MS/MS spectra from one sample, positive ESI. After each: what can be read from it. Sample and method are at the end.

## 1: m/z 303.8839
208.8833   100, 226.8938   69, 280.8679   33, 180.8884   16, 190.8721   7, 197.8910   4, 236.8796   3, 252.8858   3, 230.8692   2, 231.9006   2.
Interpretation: Likely inorganic or metal-containing ion. Observed at 0.5 min.

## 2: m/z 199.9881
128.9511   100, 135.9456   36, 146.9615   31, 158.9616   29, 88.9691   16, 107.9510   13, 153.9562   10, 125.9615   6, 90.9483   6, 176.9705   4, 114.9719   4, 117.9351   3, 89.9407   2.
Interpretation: Likely inorganic or metal-containing ion. Observed at 0.6 min.

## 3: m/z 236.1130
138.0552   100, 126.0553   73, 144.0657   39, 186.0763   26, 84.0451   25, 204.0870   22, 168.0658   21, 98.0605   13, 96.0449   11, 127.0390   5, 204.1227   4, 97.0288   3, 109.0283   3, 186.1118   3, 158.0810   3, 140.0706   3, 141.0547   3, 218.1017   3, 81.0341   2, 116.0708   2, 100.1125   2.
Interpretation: Likely Methyl 2-acetamido-2-deoxy-glucopyranoside, COC1OC(CO)C(O)C(O)C1NC(C)=O or a close isomer (C9H17NO6, [M+H]+). Likely class: Organooxygen compounds. Observed at 0.7 min.
Fragment ions: 204.0870 C8H14NO5+ (loss of CH4O); 186.0763 C8H12NO4+ (loss of CH6O2); 168.0658 C8H10NO3+ (loss of CH8O3); 144.0657 C6H10NO3+ (loss of C3H8O3); 138.0552 C7H8NO2+ (loss of C2H10O4); 127.0390 C6H7O3+ (loss of C3H11NO3); 126.0553 C6H8NO2+ (loss of C3H10O4); 98.0605 C5H8NO+ (loss of C4H10O5); 96.0449 C5H6NO+ (loss of C4H12O5); 84.0451 C4H6NO+ (loss of C5H12O5)

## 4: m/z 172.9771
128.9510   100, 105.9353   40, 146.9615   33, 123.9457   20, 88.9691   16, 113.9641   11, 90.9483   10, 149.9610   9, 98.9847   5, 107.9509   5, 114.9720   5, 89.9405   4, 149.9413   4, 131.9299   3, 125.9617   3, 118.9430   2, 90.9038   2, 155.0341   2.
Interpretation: Likely inorganic or metal-containing ion. Observed at 0.7 min.

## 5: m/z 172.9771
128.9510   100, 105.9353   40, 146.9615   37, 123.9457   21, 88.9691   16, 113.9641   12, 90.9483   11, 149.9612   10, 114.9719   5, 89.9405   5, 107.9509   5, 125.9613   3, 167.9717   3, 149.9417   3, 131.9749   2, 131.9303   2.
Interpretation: Likely inorganic or metal-containing ion. Observed at 0.8 min.

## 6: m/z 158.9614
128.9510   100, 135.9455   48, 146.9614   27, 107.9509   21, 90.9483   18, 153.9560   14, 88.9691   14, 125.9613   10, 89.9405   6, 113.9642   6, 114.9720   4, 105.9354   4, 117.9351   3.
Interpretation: Likely inorganic or metal-containing ion. Observed at 0.8 min.

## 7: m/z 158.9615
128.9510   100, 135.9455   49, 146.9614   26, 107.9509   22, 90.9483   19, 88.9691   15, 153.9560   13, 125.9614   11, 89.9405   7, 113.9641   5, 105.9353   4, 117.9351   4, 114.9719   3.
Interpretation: Likely inorganic or metal-containing ion. Observed at 0.8 min.

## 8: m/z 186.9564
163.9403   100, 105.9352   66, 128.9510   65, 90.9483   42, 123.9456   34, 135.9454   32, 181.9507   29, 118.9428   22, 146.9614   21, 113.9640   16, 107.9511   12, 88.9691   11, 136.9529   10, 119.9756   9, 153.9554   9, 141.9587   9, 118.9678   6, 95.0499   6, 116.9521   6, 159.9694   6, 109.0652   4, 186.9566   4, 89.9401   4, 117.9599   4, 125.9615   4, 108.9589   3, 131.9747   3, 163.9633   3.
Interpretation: Likely inorganic or metal-containing ion. Observed at 0.9 min.

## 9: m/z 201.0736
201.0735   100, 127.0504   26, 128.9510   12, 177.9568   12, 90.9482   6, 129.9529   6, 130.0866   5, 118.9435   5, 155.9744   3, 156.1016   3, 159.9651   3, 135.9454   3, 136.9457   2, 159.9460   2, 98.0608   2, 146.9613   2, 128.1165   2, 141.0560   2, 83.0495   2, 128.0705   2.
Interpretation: Likely inorganic or metal-containing ion. A better scan would help confirm this. Observed at 0.9 min.

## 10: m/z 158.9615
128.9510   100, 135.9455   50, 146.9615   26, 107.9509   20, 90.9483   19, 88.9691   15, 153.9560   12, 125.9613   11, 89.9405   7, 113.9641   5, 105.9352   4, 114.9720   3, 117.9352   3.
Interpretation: Likely inorganic or metal-containing ion. Observed at 1.0 min.

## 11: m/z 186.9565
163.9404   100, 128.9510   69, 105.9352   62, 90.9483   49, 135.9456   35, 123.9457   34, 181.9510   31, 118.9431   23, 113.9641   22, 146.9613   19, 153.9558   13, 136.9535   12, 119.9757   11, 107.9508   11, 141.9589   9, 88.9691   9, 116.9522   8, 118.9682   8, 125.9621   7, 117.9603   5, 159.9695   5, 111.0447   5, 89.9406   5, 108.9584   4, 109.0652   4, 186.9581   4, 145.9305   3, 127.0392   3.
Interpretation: Likely inorganic or metal-containing ion. Observed at 1.1 min.

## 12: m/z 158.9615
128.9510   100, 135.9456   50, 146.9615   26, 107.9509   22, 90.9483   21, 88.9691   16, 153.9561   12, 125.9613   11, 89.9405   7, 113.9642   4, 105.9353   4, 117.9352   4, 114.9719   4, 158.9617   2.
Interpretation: Likely inorganic or metal-containing ion. Observed at 1.1 min.

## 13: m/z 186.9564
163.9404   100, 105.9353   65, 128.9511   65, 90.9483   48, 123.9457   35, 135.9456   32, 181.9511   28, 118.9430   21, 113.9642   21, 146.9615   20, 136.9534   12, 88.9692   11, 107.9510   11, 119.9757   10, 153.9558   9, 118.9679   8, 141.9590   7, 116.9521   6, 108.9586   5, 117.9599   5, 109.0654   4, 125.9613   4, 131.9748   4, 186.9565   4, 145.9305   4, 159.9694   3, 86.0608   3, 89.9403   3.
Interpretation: Likely inorganic or metal-containing ion. Observed at 1.2 min.

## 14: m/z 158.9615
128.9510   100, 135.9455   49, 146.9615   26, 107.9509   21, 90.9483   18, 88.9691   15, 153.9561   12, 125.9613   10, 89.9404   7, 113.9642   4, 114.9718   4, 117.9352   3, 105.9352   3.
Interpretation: Likely inorganic or metal-containing ion. Observed at 1.2 min.

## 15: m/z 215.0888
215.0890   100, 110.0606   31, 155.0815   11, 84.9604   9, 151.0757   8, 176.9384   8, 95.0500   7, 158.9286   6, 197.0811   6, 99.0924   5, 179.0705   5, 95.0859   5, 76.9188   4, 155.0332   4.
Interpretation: Tentative composition C8H16NaO5+. This spectrum alone may not be enough to confirm it. Observed at 1.2 min.

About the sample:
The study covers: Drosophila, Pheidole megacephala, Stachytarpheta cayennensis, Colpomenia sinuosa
Acquired on: Q Exactive
Latitude and longitude as deposited: 21.63 N, 158.05 W
Extract: methanol (100%)
Material: seawater dissolved organic matter
Method: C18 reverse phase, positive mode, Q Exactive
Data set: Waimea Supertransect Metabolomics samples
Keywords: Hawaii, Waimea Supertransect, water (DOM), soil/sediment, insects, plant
